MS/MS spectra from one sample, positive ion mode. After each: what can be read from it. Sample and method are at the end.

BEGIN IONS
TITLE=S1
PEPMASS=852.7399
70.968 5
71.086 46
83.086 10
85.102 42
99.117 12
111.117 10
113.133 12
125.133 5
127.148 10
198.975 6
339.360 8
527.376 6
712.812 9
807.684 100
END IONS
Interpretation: Mass differences fit C2H7N to 807.684. Low-mass fragments fit 125.133 C9H17+, 113.133 C8H17+, 111.117 C8H15+, 99.117 C7H15+, 85.102 C6H13+, 83.086 C6H11+, 71.086 C5H11+. No formula scored well. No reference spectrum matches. RT 1491 s.

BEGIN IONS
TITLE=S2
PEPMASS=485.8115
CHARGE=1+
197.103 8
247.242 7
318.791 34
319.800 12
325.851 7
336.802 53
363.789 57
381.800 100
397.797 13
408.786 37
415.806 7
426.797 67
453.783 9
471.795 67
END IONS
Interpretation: Reads as inorganic or metal-containing ion. Confidence 0.80. RT 1473 s.

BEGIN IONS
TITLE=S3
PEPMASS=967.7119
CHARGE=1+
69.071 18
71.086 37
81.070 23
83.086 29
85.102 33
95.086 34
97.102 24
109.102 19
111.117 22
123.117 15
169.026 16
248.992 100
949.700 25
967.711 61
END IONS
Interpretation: Low-mass fragments fit 123.117 C9H15+, 111.117 C8H15+, 109.102 C8H13+, 97.102 C7H13+, 95.086 C7H11+, 85.102 C6H13+, 83.086 C6H11+, 81.070 C6H9+, 71.086 C5H11+, 69.071 C5H9+. No formula scored well. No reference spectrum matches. RT 1483 s.

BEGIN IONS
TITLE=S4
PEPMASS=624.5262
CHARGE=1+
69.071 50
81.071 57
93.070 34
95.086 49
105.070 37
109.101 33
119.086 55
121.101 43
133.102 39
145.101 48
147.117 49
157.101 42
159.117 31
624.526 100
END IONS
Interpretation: Low-mass fragments fit 159.117 C12H15+, 157.101 C12H13+, 133.102 C10H13+, 121.101 C9H13+, 119.086 C9H11+, 109.101 C8H13+, 105.070 C8H9+, 95.086 C7H11+, 93.070 C7H9+, 81.071 C6H9+, 69.071 C5H9+. No formula scored well. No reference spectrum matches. RT 1551 s.

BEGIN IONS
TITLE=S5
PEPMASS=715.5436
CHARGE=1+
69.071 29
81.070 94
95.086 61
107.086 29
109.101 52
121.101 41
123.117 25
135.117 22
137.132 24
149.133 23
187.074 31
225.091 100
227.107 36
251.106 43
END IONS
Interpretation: Best ion formula, uncertain: C51H71O2+. Confidence 0.63. RT 1504 s.
Peak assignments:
- 69.071: C5H9+
- 81.070: C6H9+
- 95.086: C7H11+
- 107.086: C8H11+
- 109.101: C8H13+
- 121.101: C9H13+
- 123.117: C9H15+
- 135.117: C10H15+
- 137.132: C10H17+
- 149.133: C11H17+
- 225.091: C15H13O2+

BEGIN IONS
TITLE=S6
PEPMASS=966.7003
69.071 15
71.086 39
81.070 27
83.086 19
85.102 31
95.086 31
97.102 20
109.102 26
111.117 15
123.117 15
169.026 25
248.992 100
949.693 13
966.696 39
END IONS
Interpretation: Low-mass fragments fit 123.117 C9H15+, 111.117 C8H15+, 109.102 C8H13+, 97.102 C7H13+, 95.086 C7H11+, 85.102 C6H13+, 83.086 C6H11+, 81.070 C6H9+, 71.086 C5H11+, 69.071 C5H9+. No formula scored well. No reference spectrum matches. RT 1477 s.

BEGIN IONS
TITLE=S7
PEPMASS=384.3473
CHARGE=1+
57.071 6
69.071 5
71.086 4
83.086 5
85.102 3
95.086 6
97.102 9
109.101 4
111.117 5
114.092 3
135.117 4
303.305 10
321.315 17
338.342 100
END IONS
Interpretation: Ion formula C23H46NO3+; adduct and structure open. RT 1514 s.

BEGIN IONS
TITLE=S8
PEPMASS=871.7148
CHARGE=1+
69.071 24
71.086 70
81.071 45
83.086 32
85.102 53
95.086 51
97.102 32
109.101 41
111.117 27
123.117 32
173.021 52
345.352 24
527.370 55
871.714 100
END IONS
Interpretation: Low-mass fragments fit 123.117 C9H15+, 111.117 C8H15+, 109.101 C8H13+, 97.102 C7H13+, 95.086 C7H11+, 85.102 C6H13+, 83.086 C6H11+, 81.071 C6H9+, 71.086 C5H11+, 69.071 C5H9+. No formula scored well. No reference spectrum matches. RT 1548 s.

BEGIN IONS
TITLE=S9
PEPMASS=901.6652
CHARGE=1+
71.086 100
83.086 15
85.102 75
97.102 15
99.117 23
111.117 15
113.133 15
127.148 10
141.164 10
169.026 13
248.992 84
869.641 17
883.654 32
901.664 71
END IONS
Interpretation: Mass differences fit CH4O to 869.641. Low-mass fragments fit 141.164 C10H21+, 127.148 C9H19+, 113.133 C8H17+, 111.117 C8H15+, 99.117 C7H15+, 97.102 C7H13+, 85.102 C6H13+, 83.086 C6H11+, 71.086 C5H11+. No formula scored well. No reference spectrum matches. RT 1548 s.

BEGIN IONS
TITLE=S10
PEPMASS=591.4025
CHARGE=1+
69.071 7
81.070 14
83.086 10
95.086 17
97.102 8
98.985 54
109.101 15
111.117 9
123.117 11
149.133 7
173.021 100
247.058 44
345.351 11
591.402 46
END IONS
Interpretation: Best ion formula, uncertain: C31H60O8P+. Confidence 0.56. RT 1545 s.
Peak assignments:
- 69.071: C5H9+
- 81.070: C6H9+
- 83.086: C6H11+
- 95.086: C7H11+
- 97.102: C7H13+
- 98.985: H4O4P+
- 109.101: C8H13+
- 111.117: C8H15+
- 123.117: C9H15+
- 149.133: C11H17+
- 173.021: C3H10O6P+
- 591.402: C31H60O8P+ precursor

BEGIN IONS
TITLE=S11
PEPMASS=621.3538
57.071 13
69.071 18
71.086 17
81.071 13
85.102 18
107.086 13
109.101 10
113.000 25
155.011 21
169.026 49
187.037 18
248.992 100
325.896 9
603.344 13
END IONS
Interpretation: Ion C27H59O11P2+, likely [M+H]+ of C27H58O11P2; structure open. Confidence 0.89. RT 1495 s.
Peak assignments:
- 57.071: C4H9+
- 69.071: C5H9+
- 71.086: C5H11+
- 81.071: C6H9+
- 85.102: C6H13+
- 107.086: C8H11+
- 109.101: C8H13+
- 113.000: CH6O4P+
- 155.011: C3H8O5P+
- 169.026: C4H10O5P+
- 187.037: C4H12O6P+
- 603.344: C27H57O10P2+

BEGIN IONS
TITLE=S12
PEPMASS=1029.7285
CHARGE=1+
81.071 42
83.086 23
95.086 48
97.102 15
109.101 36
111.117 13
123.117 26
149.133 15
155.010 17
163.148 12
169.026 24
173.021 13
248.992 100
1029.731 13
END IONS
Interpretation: Low-mass fragments fit 163.148 C12H19+, 149.133 C11H17+, 123.117 C9H15+, 111.117 C8H15+, 109.101 C8H13+, 97.102 C7H13+, 95.086 C7H11+, 83.086 C6H11+, 81.071 C6H9+. No formula scored well. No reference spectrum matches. RT 1474 s.

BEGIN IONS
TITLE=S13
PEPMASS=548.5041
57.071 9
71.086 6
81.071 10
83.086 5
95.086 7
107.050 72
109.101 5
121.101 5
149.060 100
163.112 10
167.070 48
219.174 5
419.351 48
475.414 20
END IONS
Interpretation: [M+NH4]+ of C35H62O3; probably Irganox 1076, CCCCCCCCCCCCCCCCCCOC(=O)CCc1cc(C(C)(C)C)c(O)c(C(C)(C)C)c1 or a near isomer. Class: Fatty Acyls. Confidence 0.72. RT 1486 s.
Peak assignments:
- 57.071: C4H9+
- 71.086: C5H11+
- 81.071: C6H9+
- 83.086: C6H11+
- 95.086: C7H11+
- 107.050: C7H7O+
- 109.101: C8H13+
- 121.101: C9H13+
- 149.060: C9H9O2+
- 163.112: C11H15O+
- 167.070: C9H11O3+
- 219.174: C15H23O+
Chance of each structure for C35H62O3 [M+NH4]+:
- Irganox 1076, CCCCCCCCCCCCCCCCCCOC(=O)CCc1cc(C(C)(C)C)c(O)c(C(C)(C)C)c1, p=72%
- octadecyl 3-(2,3-ditert-butyl-4-hydroxyphenyl)propanoate, CCCCCCCCCCCCCCCCCCOC(=O)CCc1ccc(O)c(C(C)(C)C)c1C(C)(C)C, p=5%
- none of these, p=23%

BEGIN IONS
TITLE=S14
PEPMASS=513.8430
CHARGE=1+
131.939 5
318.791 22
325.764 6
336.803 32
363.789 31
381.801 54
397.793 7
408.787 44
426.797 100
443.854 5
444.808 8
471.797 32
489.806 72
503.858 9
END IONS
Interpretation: Reads as inorganic or metal-containing ion. Confidence 0.80. RT 1523 s.

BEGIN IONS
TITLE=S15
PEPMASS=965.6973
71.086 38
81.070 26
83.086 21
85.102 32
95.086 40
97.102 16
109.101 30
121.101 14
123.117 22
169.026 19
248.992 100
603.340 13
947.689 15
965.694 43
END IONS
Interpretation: Mass differences fit H2O to 947.689. Low-mass fragments fit 123.117 C9H15+, 121.101 C9H13+, 109.101 C8H13+, 97.102 C7H13+, 95.086 C7H11+, 85.102 C6H13+, 83.086 C6H11+, 81.070 C6H9+, 71.086 C5H11+. No formula scored well. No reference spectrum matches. RT 1476 s.

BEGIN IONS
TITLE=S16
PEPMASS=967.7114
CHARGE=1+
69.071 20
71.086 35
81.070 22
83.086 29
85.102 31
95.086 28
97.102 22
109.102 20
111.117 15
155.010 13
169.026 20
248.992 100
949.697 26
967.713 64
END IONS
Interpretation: Low-mass fragments fit 111.117 C8H15+, 109.102 C8H13+, 97.102 C7H13+, 95.086 C7H11+, 85.102 C6H13+, 83.086 C6H11+, 81.070 C6H9+, 71.086 C5H11+, 69.071 C5H9+. No formula scored well. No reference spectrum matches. RT 1504 s.

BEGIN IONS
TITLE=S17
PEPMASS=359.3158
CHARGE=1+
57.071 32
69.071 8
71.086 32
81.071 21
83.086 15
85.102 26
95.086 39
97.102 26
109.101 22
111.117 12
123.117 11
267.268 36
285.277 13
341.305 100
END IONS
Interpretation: Probably MG 18:0, C21H42O4, as [M+H]+. Confidence 0.75. RT 1516 s.
Peak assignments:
- 57.071: C4H9+
- 69.071: C5H9+
- 71.086: C5H11+
- 81.071: C6H9+
- 83.086: C6H11+
- 85.102: C6H13+
- 95.086: C7H11+
- 97.102: C7H13+
- 109.101: C8H13+
- 111.117: C8H15+
- 123.117: C9H15+

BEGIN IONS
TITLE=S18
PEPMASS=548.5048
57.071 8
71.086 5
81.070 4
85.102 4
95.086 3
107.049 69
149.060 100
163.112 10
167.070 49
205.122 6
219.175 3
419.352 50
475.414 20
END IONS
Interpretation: [M+NH4]+ of C35H62O3; probably Irganox 1076, CCCCCCCCCCCCCCCCCCOC(=O)CCc1cc(C(C)(C)C)c(O)c(C(C)(C)C)c1 or a near isomer. Class: Fatty Acyls. Confidence 0.73. RT 1535 s.
Peak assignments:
- 57.071: C4H9+
- 71.086: C5H11+
- 107.049: C7H7O+
- 149.060: C9H9O2+
- 163.112: C11H15O+
- 167.070: C9H11O3+
- 205.122: C13H17O2+
Chance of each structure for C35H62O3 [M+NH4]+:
- Irganox 1076, CCCCCCCCCCCCCCCCCCOC(=O)CCc1cc(C(C)(C)C)c(O)c(C(C)(C)C)c1, p=73%
- octadecyl 3-(2,3-ditert-butyl-4-hydroxyphenyl)propanoate, CCCCCCCCCCCCCCCCCCOC(=O)CCc1ccc(O)c(C(C)(C)C)c1C(C)(C)C, p=5%
- none of these, p=22%

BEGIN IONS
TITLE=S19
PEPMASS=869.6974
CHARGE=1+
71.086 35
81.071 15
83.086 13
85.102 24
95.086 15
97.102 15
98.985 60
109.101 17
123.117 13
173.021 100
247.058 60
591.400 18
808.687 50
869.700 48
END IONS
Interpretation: Low-mass fragments fit 123.117 C9H15+, 109.101 C8H13+, 97.102 C7H13+, 95.086 C7H11+, 85.102 C6H13+, 83.086 C6H11+, 81.071 C6H9+, 71.086 C5H11+. No formula scored well. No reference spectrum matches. RT 1479 s.

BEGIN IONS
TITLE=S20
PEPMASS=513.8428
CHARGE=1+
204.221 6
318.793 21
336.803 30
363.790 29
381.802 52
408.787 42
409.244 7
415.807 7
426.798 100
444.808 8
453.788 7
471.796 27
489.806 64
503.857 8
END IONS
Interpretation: Reads as inorganic or metal-containing ion. Confidence 0.80. RT 1502 s.

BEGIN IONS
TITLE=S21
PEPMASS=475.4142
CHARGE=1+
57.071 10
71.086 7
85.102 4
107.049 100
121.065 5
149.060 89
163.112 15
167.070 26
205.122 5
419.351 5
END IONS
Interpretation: [M+H]+ of C31H54O3; probably octadecyl 3-(3-tert-butyl-4-hydroxyphenyl)propanoate, CCCCCCCCCCCCCCCCCCOC(=O)CCc1ccc(O)c(C(C)(C)C)c1 or a near isomer. Class: Fatty Acyls. Confidence 0.71. RT 1509 s.
Peak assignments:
- 57.071: C4H9+
- 71.086: C5H11+
- 85.102: C6H13+
- 107.049: C7H7O+
- 121.065: C8H9O+
- 149.060: C9H9O2+
- 163.112: C11H15O+
- 167.070: C9H11O3+
Chance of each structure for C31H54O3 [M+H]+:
- octadecyl 3-(3-tert-butyl-4-hydroxyphenyl)propanoate, CCCCCCCCCCCCCCCCCCOC(=O)CCc1ccc(O)c(C(C)(C)C)c1, p=71%
- tetradecyl 3-(3,5-ditert-butyl-4-hydroxyphenyl)propanoate, CCCCCCCCCCCCCCOC(=O)CCc1cc(C(C)(C)C)c(O)c(C(C)(C)C)c1, p=4%
- none of these, p=25%

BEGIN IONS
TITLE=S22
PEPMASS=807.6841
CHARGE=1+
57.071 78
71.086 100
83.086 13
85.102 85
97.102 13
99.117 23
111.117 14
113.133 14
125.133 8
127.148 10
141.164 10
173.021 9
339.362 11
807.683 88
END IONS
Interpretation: [M+H]+ of C46H95O8P; a weak lead is 3-[glycerolylphosphonyl]-[1,2-di-phytanyl]glycerol, CC(C)CCCC(C)CCCC(C)CCCC(C)CCOCC(COP(=O)(O)OCC(O)CO)OCCC(C)CCCC(C)CCCC(C)CCCC(C)C or something close to it. Confidence 0.51. RT 1523 s.
Peak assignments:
- 57.071: C4H9+
- 71.086: C5H11+
- 83.086: C6H11+
- 85.102: C6H13+
- 97.102: C7H13+
- 99.117: C7H15+
- 111.117: C8H15+
- 113.133: C8H17+
- 125.133: C9H17+
- 127.148: C9H19+
- 141.164: C10H21+
- 173.021: C3H10O6P+
- 339.362: C23H47O+
- 807.683: C46H96O8P+ precursor
Chance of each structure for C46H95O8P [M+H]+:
- 3-[glycerolylphosphonyl]-[1,2-di-phytanyl]glycerol, CC(C)CCCC(C)CCCC(C)CCCC(C)CCOCC(COP(=O)(O)OCC(O)CO)OCCC(C)CCCC(C)CCCC(C)CCCC(C)C, p=42%
- none of these, p=58%

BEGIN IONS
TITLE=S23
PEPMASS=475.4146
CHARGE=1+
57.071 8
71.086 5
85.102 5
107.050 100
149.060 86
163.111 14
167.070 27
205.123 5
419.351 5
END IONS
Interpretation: [M+H]+ of C31H54O3; probably octadecyl 3-(3-tert-butyl-4-hydroxyphenyl)propanoate, CCCCCCCCCCCCCCCCCCOC(=O)CCc1ccc(O)c(C(C)(C)C)c1 or a near isomer. Class: Fatty Acyls. Confidence 0.71. RT 1533 s.
Peak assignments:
- 57.071: C4H9+
- 71.086: C5H11+
- 85.102: C6H13+
- 107.050: C7H7O+
- 149.060: C9H9O2+
- 163.111: C11H15O+
- 167.070: C9H11O3+
- 205.123: C13H17O2+
Chance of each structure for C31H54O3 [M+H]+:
- octadecyl 3-(3-tert-butyl-4-hydroxyphenyl)propanoate, CCCCCCCCCCCCCCCCCCOC(=O)CCc1ccc(O)c(C(C)(C)C)c1, p=71%
- tetradecyl 3-(3,5-ditert-butyl-4-hydroxyphenyl)propanoate, CCCCCCCCCCCCCCOC(=O)CCc1cc(C(C)(C)C)c(O)c(C(C)(C)C)c1, p=4%
- none of these, p=25%

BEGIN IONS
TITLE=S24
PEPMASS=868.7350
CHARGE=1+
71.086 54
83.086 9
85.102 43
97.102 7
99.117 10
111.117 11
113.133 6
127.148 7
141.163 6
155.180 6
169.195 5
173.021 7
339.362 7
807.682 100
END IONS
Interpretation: Low-mass fragments fit 169.195 C12H25+, 155.180 C11H23+, 127.148 C9H19+, 113.133 C8H17+, 111.117 C8H15+, 99.117 C7H15+, 97.102 C7H13+, 85.102 C6H13+, 83.086 C6H11+, 71.086 C5H11+. No formula scored well. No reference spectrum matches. RT 1504 s.

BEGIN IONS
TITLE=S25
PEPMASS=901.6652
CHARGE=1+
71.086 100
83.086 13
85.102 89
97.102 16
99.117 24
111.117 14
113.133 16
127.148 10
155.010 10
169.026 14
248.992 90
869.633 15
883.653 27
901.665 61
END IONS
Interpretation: [M+H]+ of C47H98O11P2; a weak lead is PGP-Me, COP(=O)(O)OCC(O)COP(=O)(O)OCC(COCCC(C)CCCC(C)CCCC(C)CCCC(C)C)OCCC(C)CCCC(C)CCCC(C)CCCC(C)C or something close to it. Confidence 0.54. RT 1499 s.
Peak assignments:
- 71.086: C5H11+
- 83.086: C6H11+
- 85.102: C6H13+
- 97.102: C7H13+
- 99.117: C7H15+
- 111.117: C8H15+
- 113.133: C8H17+
- 127.148: C9H19+
- 155.010: C3H8O5P+
- 169.026: C4H10O5P+
- 901.665: C47H99O11P2+ precursor
Chance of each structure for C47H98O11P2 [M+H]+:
- PGP-Me, COP(=O)(O)OCC(O)COP(=O)(O)OCC(COCCC(C)CCCC(C)CCCC(C)CCCC(C)C)OCCC(C)CCCC(C)CCCC(C)CCCC(C)C, p=54%
- none of these, p=46%

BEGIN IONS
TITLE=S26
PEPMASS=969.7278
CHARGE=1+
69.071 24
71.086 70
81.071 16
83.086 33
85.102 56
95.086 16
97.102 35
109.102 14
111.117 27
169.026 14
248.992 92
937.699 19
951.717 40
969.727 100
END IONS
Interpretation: Low-mass fragments fit 111.117 C8H15+, 109.102 C8H13+, 97.102 C7H13+, 95.086 C7H11+, 85.102 C6H13+, 83.086 C6H11+, 81.071 C6H9+, 71.086 C5H11+, 69.071 C5H9+. No formula scored well. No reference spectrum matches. RT 1535 s.

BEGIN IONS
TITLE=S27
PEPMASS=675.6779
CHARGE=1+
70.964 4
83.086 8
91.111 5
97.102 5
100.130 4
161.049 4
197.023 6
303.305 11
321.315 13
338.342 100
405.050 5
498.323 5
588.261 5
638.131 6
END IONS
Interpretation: Ion formula C44H87N2O2+; adduct and structure open. RT 1514 s.

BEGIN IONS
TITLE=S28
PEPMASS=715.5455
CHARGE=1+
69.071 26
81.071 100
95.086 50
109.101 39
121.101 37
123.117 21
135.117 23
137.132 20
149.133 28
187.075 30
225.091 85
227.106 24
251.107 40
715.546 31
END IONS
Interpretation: Best ion formula, uncertain: C51H71O2+. Confidence 0.63. RT 1525 s.
Peak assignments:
- 69.071: C5H9+
- 81.071: C6H9+
- 95.086: C7H11+
- 109.101: C8H13+
- 121.101: C9H13+
- 123.117: C9H15+
- 135.117: C10H15+
- 137.132: C10H17+
- 149.133: C11H17+
- 187.075: C12H11O2+
- 715.546: C51H71O2+ precursor

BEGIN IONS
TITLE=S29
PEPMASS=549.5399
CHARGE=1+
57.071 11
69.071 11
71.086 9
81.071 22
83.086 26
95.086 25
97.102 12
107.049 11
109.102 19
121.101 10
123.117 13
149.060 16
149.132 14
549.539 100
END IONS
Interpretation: Formula candidates: C40H69+, score 0.60. Assuming C40H69+: peaks explained: 149.132 C11H17+, 123.117 C9H15+, 121.101 C9H13+, 109.102 C8H13+, 97.102 C7H13+, 95.086 C7H11+, 83.086 C6H11+, 81.071 C6H9+, 71.086 C5H11+, 69.071 C5H9+, 57.071 C4H9+. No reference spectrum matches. RT 1525 s.

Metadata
Source: Natronolimnobius baerhuensis
Acquired on: Q Exactive
Study design: Intact polar lipids of haloarchaea isolated from hypersaline lakes were profiled by LC-MS/MS. Each species or strain was run once, so the design compares organisms without replicates.
Material: archaeal cells, intact polar lipids
Strain: JCM 12253
Title: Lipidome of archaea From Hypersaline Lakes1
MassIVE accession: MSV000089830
